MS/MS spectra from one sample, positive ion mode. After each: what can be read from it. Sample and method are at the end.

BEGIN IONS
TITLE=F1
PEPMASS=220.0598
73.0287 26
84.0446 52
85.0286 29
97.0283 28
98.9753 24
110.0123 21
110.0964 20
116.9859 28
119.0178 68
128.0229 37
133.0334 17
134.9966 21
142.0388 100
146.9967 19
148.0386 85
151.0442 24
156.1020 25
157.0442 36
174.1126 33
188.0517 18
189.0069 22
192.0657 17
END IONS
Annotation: Neutral losses: CO to 192.0657. By mass alone: 97.0283 C5H5O2+, 85.0286 C4H5O2+, 84.0446 C4H6NO+, 73.0287 C3H5O2+. Commonly read as 84.0446 (glutamate or glutamine fragment), though other structures fit. Observed at 1.8 min.

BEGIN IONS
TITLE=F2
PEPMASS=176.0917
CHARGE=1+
84.0445 100 C4H6NO+ loss of C3H8O3
85.0285 6 C4H5O2+ loss of C3H9NO2
130.0499 30 C5H8NO3+ loss of C2H6O
130.0863 33 C6H12NO2+ loss of CH2O2
131.0339 5 C5H7O4+ loss of C2H7N
176.0919 6 precursor
END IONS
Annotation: Likely Poly(gamma-ethyl L-glutamate), CCOC(=O)CCC(N)C(=O)O (C7H13NO4, [M+H]+). Likely class: Carboxylic acids and derivatives. Observed at 1.8 min.
Chance of each structure for C7H13NO4 [M+H]+: Poly(gamma-ethyl L-glutamate), CCOC(=O)CCC(N)C(=O)O (77%); something else (23%)

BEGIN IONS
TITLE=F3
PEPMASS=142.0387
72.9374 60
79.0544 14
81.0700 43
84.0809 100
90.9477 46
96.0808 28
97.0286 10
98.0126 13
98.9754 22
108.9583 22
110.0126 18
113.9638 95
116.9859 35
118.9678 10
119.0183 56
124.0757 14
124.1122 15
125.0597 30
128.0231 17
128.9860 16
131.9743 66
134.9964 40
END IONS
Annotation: Neutral losses: CH4O to 110.0126. By mass alone: 97.0286 C5H5O2+, 79.0544 C6H7+. Observed at 1.8 min.

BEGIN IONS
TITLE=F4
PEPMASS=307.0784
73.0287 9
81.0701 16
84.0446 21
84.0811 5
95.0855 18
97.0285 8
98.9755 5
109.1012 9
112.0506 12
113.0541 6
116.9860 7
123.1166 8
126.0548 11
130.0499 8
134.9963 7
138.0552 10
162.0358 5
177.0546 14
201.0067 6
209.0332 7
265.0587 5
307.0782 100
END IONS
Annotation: By mass alone: 130.0499 C5H8NO3+, 123.1166 C9H15+, 112.0506 C4H6N3O+, 109.1012 C8H13+, 97.0285 C5H5O2+, 95.0855 C7H11+, 84.0811 C5H10N+, 84.0446 C4H6NO+, 81.0701 C6H9+, 73.0287 C3H5O2+. Commonly read as 84.0811 (lysine or pipecolate immonium), 84.0446 (glutamate or glutamine fragment), though other structures fit. Candidate ion formulas, none certain: C11H11N6O5+ (70% of fragment height). Observed at 1.9 min.

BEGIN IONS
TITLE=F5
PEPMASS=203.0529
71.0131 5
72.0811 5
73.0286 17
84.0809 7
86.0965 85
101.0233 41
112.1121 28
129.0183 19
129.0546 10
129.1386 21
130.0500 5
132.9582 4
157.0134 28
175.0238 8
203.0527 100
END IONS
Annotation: By mass alone: 157.0134 C6H5O5+, 130.0500 C5H8NO3+, 73.0286 C3H5O2+. Observed at 1.9 min.

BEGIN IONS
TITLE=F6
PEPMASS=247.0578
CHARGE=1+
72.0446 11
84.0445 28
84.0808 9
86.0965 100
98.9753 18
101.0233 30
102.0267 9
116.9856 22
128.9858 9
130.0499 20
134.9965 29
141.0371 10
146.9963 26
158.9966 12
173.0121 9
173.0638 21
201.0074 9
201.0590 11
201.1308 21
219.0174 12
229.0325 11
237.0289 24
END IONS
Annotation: By mass alone: 130.0499 C5H8NO3+, 101.0233 C4H5O3+, 86.0965 C5H12N+, 84.0808 C5H10N+, 84.0445 C4H6NO+, 72.0446 C3H6NO+. Commonly read as 86.0965 (leucine or isoleucine immonium), 84.0445 (glutamate or glutamine fragment), though other structures fit. Observed at 1.9 min.

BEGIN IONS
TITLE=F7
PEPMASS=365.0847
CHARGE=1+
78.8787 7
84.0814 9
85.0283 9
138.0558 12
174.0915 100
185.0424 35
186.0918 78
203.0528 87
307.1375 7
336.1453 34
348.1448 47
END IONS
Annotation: The ion is C15H18NaO9+. A better scan would help confirm this. Observed at 2.0 min.

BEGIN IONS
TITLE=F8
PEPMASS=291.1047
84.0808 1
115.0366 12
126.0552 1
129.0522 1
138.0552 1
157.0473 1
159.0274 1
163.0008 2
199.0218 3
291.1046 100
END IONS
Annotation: By mass alone: 138.0552 C7H8NO2+, 126.0552 C6H8NO2+, 84.0808 C5H10N+. Observed at 2.0 min.

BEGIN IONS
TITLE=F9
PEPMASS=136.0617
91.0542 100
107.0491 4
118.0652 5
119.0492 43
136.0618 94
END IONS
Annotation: The ion is C5H6N5+. Much of the strong signal is not assigned to this ion. Observed at 2.0 min.

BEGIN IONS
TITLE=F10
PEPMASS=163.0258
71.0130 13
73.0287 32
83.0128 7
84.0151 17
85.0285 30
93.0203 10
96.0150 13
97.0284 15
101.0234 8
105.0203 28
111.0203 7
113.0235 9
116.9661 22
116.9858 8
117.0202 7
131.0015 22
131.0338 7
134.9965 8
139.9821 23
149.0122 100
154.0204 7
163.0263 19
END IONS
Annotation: By mass alone: 113.0235 C5H5O3+, 101.0234 C4H5O3+, 97.0284 C5H5O2+, 85.0285 C4H5O2+, 83.0128 C4H3O2+, 73.0287 C3H5O2+, 71.0130 C3H3O2+. Observed at 2.0 min.

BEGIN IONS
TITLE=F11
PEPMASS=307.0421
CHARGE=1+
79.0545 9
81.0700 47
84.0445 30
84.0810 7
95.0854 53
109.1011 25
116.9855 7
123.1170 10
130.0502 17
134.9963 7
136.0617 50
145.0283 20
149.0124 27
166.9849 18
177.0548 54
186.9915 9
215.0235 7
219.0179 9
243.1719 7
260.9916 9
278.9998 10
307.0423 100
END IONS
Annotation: By mass alone: 95.0854 C7H11+, 84.0810 C5H10N+, 84.0445 C4H6NO+, 81.0700 C6H9+, 79.0545 C6H7+. Commonly read as 84.0445 (glutamate or glutamine fragment), though other structures fit. Observed at 2.0 min.

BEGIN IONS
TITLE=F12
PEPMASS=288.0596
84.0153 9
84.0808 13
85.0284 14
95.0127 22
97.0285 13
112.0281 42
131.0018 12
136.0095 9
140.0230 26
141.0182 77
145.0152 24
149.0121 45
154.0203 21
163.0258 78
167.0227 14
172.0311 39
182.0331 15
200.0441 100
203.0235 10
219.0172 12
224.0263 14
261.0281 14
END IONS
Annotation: Neutral losses: C6H8O6 to 112.0281. By mass alone: 97.0285 C5H5O2+, 95.0127 C5H3O2+, 85.0284 C4H5O2+, 84.0808 C5H10N+. Observed at 2.1 min.

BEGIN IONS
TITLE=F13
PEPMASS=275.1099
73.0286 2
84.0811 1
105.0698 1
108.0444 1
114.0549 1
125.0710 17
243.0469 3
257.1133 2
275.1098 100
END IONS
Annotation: The ion is C10H20NaO7+. A better scan would help confirm this. Observed at 2.1 min.

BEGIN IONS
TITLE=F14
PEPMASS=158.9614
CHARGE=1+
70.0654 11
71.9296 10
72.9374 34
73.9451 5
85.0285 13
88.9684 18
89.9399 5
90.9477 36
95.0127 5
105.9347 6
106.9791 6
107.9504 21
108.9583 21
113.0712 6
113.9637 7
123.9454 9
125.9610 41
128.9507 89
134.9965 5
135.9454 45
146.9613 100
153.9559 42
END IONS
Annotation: Likely inorganic or metal-containing ion. Observed at 2.1 min.

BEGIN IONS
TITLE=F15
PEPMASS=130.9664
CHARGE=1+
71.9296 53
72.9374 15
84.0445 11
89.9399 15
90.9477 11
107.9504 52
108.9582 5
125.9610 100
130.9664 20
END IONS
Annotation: Likely inorganic or metal-containing ion. Observed at 2.1 min.

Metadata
Organism or sample type: Solanum lycopersicum
Acquired on: Q Exactive
Study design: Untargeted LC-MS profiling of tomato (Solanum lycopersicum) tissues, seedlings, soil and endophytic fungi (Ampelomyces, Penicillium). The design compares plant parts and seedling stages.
Extract: methanol-water (1:1)
Time: 1 days post planting
Material: Seedling
Method: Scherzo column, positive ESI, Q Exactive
Dataset: Tomato Endophyte Positive Mode
MassIVE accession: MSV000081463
